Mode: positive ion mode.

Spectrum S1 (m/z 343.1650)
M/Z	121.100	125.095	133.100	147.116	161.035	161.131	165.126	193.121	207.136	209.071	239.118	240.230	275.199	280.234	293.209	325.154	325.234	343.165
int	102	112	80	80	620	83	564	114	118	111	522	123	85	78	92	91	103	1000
assignment	C9H13+	C8H13O+	C10H13+	C11H15+	C8H10KO+	C12H17+	C11H17O+	C12H17O2+	C13H19O2+	C13H14K+	C15H20K+	-	C18H27O2+ (loss of CHKO)	-	-	C19H26KO2+ (loss of H2O)	-	C19H28KO3+ precursor
Interpretation: Best ion formula, uncertain: C19H28KO3+. This ion alone may not settle the call. tR 8.6 min.

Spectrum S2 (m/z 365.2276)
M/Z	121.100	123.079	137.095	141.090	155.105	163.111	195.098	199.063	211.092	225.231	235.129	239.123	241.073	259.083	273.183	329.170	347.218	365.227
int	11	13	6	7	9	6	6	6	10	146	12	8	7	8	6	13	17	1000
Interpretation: Precursor loses H2O to 347.218. Low-mass fragments fit 155.105 C9H15O2+, 123.079 C8H11O+, 121.100 C9H13+. No confident formula. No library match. tR 8.6 min.

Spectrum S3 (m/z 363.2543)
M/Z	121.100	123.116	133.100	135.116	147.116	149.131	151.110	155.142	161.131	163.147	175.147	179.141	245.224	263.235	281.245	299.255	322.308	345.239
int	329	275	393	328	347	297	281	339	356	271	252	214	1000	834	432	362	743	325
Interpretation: Low-mass fragments fit 163.147 C12H19+, 161.131 C12H17+, 155.142 C10H19O+, 151.110 C10H15O+, 149.131 C11H17+, 147.116 C11H15+, 135.116 C10H15+, 133.100 C10H13+, 123.116 C9H15+, 121.100 C9H13+. No confident formula. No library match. tR 8.6 min.

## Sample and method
Listed for the study as a whole: Synechococcus, environmental samples
MS platform: Orbitrap Fusion
Preparation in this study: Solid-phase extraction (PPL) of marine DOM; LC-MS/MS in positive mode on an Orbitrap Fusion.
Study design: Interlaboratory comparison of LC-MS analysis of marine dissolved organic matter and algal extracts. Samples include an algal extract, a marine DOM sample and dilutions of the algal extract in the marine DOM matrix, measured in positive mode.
This injection: method: positive mode MS2, Orbitrap Fusion; material: algal extract
Data set: DOM Interlab-LCMS 2021 - lab20
